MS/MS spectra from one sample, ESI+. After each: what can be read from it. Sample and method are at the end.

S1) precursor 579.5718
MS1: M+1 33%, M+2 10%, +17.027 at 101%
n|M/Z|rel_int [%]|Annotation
1|103.077|17|
2|109.101|100|C8H13+
3|111.118|37|C8H15+
4|121.101|18|
5|123.116|29|
6|125.133|23|C9H17+
7|125.140|13|
8|137.133|19|C10H17+
9|239.247|17|
10|240.244|15|
11|257.235|14|
12|257.250|96|C16H33O2+
13|351.307|25|
14|428.432|23|
What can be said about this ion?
Best ion formula, uncertain: C38H75O3+. This ion alone may not settle the call. Elutes at 408 s. CE 20.

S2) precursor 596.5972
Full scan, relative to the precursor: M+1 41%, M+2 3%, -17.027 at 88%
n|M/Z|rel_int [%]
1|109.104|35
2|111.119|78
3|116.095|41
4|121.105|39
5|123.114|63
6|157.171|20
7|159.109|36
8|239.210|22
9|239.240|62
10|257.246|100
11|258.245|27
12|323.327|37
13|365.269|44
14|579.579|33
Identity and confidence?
Best ion formula, uncertain: C38H78NO3+. This scan alone may not settle the call. Some main peaks are unassigned, so the spectrum may be mixed. Elutes at 408 s. CE 20.

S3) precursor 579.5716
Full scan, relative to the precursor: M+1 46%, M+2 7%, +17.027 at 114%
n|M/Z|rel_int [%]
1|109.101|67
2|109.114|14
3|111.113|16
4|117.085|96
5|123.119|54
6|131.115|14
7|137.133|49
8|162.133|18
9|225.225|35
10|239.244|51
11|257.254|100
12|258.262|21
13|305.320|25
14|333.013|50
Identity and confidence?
Low-mass fragments fit 137.133 C10H17+. Elutes at 409 s. CE 20.

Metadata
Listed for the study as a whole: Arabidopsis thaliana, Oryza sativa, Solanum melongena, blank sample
Instrument: Waters XEVO-G2QTOF
Data set: A lipidome atlas in MS-DIAL 4 (Plants study)
